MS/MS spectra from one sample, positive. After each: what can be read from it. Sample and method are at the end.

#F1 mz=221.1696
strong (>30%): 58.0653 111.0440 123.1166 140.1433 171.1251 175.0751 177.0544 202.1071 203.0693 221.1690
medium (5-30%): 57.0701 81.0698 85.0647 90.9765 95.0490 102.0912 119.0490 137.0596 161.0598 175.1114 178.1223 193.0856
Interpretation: Low-mass fragments fit 102.0912 C5H12NO+, 58.0653 C3H8N+, 57.0701 C4H9+. Formula: undetermined. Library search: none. It comes off at 1.1 min.

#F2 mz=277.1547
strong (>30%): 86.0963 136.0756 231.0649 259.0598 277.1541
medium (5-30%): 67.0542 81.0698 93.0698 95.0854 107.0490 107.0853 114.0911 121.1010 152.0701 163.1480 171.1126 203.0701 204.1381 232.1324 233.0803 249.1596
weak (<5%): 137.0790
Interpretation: Likely Cyclo(Tyr-Leu), CC(C)CC1NC(=O)C(Cc2ccc(O)cc2)NC1=O or a close isomer (C15H20N2O3, [M+H]+). Likely class: Carboxylic acids and derivatives. It comes off at 2.5 min.
Peaks:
67.0542 C5H7+
81.0698 C6H9+
86.0963 C5H12N+
93.0698 C7H9+
95.0854 C7H11+
107.0490 C7H7O+
107.0853 C8H11+
114.0911 C6H12NO+
121.1010 C9H13+
136.0756 C8H10NO+
152.0701 C8H10NO2+
163.1480 C12H19+
171.1126 C8H15N2O2+
203.0701 C12H11O3+
204.1381 C13H18NO+
232.1324 C14H18NO2+
249.1596 C14H21N2O2+
277.1541 C15H21N2O3+ (precursor)
Chance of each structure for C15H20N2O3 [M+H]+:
Cyclo(Tyr-Leu), CC(C)CC1NC(=O)C(Cc2ccc(O)cc2)NC1=O (0.20)
CCC(C)C1NC(=O)C(Cc2ccc(O)cc2)NC1=O (0.04)
something else (0.76)

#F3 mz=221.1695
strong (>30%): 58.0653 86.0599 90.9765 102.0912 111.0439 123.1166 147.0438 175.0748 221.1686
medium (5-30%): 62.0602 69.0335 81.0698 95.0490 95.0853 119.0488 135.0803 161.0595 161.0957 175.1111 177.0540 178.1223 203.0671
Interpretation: Low-mass fragments fit 102.0912 C5H12NO+, 62.0602 C2H8NO+, 58.0653 C3H8N+. Formula: undetermined. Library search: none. It comes off at 2.3 min.

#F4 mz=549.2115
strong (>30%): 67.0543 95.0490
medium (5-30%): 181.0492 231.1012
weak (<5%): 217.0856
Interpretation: Tentative composition C31H33O9+. Another ion of the same compound would help confirm this. It comes off at 5.7 min.
Peaks:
67.0543 C5H7+
95.0490 C6H7O+
181.0492 C9H9O4+
217.0856 C13H13O3+
231.1012 C14H15O3+

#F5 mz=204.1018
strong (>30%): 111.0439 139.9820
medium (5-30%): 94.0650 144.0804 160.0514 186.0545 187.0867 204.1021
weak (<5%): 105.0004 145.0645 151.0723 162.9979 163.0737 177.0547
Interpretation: The ion is C12H14NO2+. This scan alone may not settle the call. It comes off at 3.3 min.
Peaks:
94.0650 C6H8N+
111.0439 C6H7O2+
144.0804 C10H10N+
145.0645 C10H9O+
204.1021 C12H14NO2+ (precursor)

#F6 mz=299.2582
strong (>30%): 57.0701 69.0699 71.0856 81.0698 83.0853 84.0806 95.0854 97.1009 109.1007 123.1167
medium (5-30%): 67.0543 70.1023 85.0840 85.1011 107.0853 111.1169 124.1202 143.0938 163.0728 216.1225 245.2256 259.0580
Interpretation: Neutral losses: 3 H2O to 245.2256. Low-mass fragments fit 123.1167 C9H15+, 111.1169 C8H15+, 109.1007 C8H13+, 97.1009 C7H13+, 95.0854 C7H11+, 85.1011 C6H13+, 84.0806 C5H10N+, 83.0853 C6H11+, 81.0698 C6H9+, 71.0856 C5H11+, 69.0699 C5H9+, 67.0543 C5H7+, 57.0701 C4H9+. Formula: undetermined. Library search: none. It comes off at 2.4 min.

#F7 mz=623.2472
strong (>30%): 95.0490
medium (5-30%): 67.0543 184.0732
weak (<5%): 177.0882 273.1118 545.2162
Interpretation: Tentative composition C34H39O11+. Another ion of the same compound would help confirm this. It comes off at 6.8 min.
Peaks:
67.0543 C5H7+
95.0490 C6H7O+
184.0732 C9H12O4+•
273.1118 C16H17O4+
545.2162 C32H33O8+

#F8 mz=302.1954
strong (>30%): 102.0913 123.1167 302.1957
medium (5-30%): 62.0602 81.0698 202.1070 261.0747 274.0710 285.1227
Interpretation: [M+H]+ of C15H27NO5; a weak lead is CC1(C)CC(OC(=O)CCC(=O)O)CC(C)(C)N1CCO or something close to it. It comes off at 2.4 min.
Peaks:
62.0602 C2H8NO+
81.0698 C6H9+
102.0913 C5H12NO+
123.1167 C9H15+
202.1070 C9H16NO4+
302.1957 C15H28NO5+ (precursor)
Chance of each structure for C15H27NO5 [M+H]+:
CC1(C)CC(O)CC(C)(C)N1CCOC(=O)CCC(=O)O (0.30)
CC1(C)CC(OC(=O)CCC(=O)O)CC(C)(C)N1CCO (0.30)
something else (0.40)

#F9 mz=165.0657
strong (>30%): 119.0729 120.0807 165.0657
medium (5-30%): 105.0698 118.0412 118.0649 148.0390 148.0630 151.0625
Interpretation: C8H9N2O2+; most likely C8H8N2O2 as [M+H]+. No structure assigned. It comes off at 0.5 min.

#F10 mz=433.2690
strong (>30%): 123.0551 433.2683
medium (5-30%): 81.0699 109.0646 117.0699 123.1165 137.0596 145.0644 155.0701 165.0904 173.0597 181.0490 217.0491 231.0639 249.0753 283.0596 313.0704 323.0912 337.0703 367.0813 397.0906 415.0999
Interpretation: Low-mass fragments fit 155.0701 C8H11O3+, 137.0596 C8H9O2+, 123.1165 C9H15+, 123.0551 C6H7N2O+, 117.0699 C9H9+, 109.0646 C7H9O+, 81.0699 C6H9+. Candidate ion formulas, none certain: C24H37N2O5+ 0.47. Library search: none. It comes off at 3.3 min.

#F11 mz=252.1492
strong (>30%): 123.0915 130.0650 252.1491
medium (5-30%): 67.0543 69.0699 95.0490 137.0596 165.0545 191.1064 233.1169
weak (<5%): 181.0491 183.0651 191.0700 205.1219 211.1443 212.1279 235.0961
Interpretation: Low-mass fragments fit 130.0650 C9H8N+, 69.0699 C5H9+, 67.0543 C5H7+. Candidate ion formulas, none certain: C16H18N3+ 0.32. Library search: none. It comes off at 4.9 min.

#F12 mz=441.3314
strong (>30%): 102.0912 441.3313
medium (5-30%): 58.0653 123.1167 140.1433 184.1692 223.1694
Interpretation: C24H45N2O5+; most likely C24H44N2O5 as [M+H]+. No structure assigned. It comes off at 1.4 min.
Peaks:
58.0653 C3H8N+
102.0912 C5H12NO+
123.1167 C9H15+
140.1433 C9H18N+
184.1692 C11H22NO+
223.1694 C14H23O2+
441.3313 C24H45N2O5+ (precursor)
Chance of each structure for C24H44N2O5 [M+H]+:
CC1(C)CC(OC(=O)CCC(=O)OC2CC(C)(C)N(CCO)C(C)(C)C2)CC(C)(C)N1 (in silico) (0.16)
something else (0.84)

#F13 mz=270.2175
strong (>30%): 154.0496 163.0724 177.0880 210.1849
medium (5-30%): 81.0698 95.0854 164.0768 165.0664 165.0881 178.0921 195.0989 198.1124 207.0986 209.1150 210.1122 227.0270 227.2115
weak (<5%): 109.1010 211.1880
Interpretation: Neutral losses: HNCO to 227.2115. Low-mass fragments fit 95.0854 C7H11+, 81.0698 C6H9+. Formula: undetermined. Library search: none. It comes off at 3.9 min.

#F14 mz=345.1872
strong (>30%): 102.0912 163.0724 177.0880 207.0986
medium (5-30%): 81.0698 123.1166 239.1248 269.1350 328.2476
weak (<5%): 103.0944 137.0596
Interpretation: Low-mass fragments fit 123.1166 C9H15+, 102.0912 C5H12NO+, 81.0698 C6H9+. Formula: undetermined. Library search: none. It comes off at 3.4 min.

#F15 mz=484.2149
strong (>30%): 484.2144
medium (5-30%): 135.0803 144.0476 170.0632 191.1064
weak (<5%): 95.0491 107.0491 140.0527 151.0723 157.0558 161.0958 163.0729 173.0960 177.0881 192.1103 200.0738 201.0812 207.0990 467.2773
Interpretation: Low-mass fragments fit 135.0803 C9H11O+, 107.0491 C7H7O+, 95.0491 C6H7O+. Formula: undetermined. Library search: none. It comes off at 4.8 min.

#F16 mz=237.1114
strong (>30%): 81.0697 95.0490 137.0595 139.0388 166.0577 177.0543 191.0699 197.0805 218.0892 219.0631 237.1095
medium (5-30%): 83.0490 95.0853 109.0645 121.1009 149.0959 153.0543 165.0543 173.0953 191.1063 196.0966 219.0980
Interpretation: Neutral losses: CH2O2 to 191.1063, C2H6O to 191.0699, CH2O2 + H2O to 173.0953. Candidate ion formulas, none certain: C13H17O4+ 0.83. If right, neutral C13H16O4, [M+H]+. Under C13H17O4+: fragment formulas: 197.0805 C10H13O4+, 191.1063 C12H15O2+, 191.0699 C11H11O3+, 177.0543 C10H9O3+, 173.0953 C12H13O+, 165.0543 C9H9O3+, 153.0543 C8H9O3+, 149.0959 C10H13O+, 139.0388 C7H7O3+, 137.0595 C8H9O2+, 121.1009 C9H13+, 109.0645 C7H9O+, 95.0853 C7H11+, 95.0490 C6H7O+, 83.0490 C5H7O+, 81.0697 C6H9+. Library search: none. It comes off at 1.5 min.

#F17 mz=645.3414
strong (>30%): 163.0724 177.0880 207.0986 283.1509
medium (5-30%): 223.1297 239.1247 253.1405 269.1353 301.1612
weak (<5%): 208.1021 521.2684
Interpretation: Formula: undetermined. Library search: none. It comes off at 4.9 min.

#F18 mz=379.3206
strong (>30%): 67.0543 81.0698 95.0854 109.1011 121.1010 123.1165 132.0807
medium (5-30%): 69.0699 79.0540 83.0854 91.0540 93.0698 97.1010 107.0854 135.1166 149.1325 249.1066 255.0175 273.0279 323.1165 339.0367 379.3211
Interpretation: A weak lead: FA 24:3;O, C24H42O3, [M+H]+. It comes off at 2.4 min.
Peaks:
67.0543 C5H7+
69.0699 C5H9+
79.0540 C6H7+
81.0698 C6H9+
83.0854 C6H11+
91.0540 C7H7+
93.0698 C7H9+
95.0854 C7H11+
97.1010 C7H13+
107.0854 C8H11+
109.1011 C8H13+
121.1010 C9H13+
123.1165 C9H15+
135.1166 C10H15+
149.1325 C11H17+
379.3211 C24H43O3+ (precursor)

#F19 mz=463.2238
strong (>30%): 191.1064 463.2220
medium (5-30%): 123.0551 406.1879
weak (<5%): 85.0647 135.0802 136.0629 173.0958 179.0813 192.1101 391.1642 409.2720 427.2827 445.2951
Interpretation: C27H31N2O5+; most likely C27H31N2O5 as [M]+. No structure assigned. Likely class: Benzene and substituted derivatives. It comes off at 4.4 min.
Peaks:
85.0647 C5H9O+
123.0551 C6H7N2O+
135.0802 C9H11O+
136.0629 C7H8N2O+•
173.0958 C12H13O+
179.0813 C9H11N2O2+
191.1064 C12H15O2+
391.1642 C23H23N2O4+
406.1879 C24H26N2O4+•
463.2220 C27H31N2O5+ (precursor)
Chance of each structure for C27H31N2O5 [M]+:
CC(C)(c1ccc(OCC(O)C[n+]2cccc(C(N)=O)c2)cc1)c1ccc(OCC2CO2)cc1 (in silico) (0.13)
something else (0.87)

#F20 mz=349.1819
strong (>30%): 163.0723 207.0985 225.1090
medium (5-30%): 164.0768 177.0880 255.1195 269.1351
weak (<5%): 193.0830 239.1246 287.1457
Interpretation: [M+H]+ of C12H24N6O6; a weak lead is COCN(CO)c1nc(N(CO)CO)nc(N(COC)COC)n1 or something close to it. Likely class: Organonitrogen compounds. It comes off at 3.8 min.
Peaks:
163.0723 C6H7N6+
177.0880 C7H9N6+
239.1246 C9H15N6O2+
255.1195 C9H15N6O3+
269.1351 C10H17N6O3+
287.1457 C10H19N6O4+
Chance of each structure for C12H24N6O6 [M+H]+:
COCN(CO)c1nc(N(CO)COC)nc(N(CO)COC)n1 (0.30)
COCN(CO)c1nc(N(CO)CO)nc(N(COC)COC)n1 (0.26)
something else (0.44)

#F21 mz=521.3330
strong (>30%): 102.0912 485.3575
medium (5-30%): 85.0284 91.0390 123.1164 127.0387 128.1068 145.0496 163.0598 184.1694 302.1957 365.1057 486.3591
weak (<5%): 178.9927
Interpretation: Neutral losses: HCl to 485.3575. Low-mass fragments fit 163.0598 C6H11O5+, 145.0496 C6H9O4+, 128.1068 C7H14NO+, 127.0387 C6H7O3+, 123.1164 C9H15+, 102.0912 C5H12NO+, 91.0390 C3H7O3+, 85.0284 C4H5O2+. Formula: undetermined. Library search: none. It comes off at 0.3 min.

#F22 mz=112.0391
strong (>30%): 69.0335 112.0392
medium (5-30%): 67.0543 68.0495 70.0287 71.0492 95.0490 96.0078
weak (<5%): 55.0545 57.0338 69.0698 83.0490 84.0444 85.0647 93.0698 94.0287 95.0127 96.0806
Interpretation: Tentative composition C5H6NO2+. This scan alone may not settle the call. It comes off at 1.3 min.
Peaks:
57.0338 C3H5O+
68.0495 C4H6N+
69.0335 C4H5O+
70.0287 C3H4NO+
84.0444 C4H6NO+
94.0287 C5H4NO+
95.0127 C5H3O2+
96.0078 C4H2NO2+
112.0392 C5H6NO2+ (precursor)

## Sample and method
Instrument: Q Exactive
Method: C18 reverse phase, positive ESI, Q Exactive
Run type: medium control
Extract: ethyl acetate
Material: fungal culture extract
Time: 3 weeks
Study: Chemical and Genetic Fungal Diversity
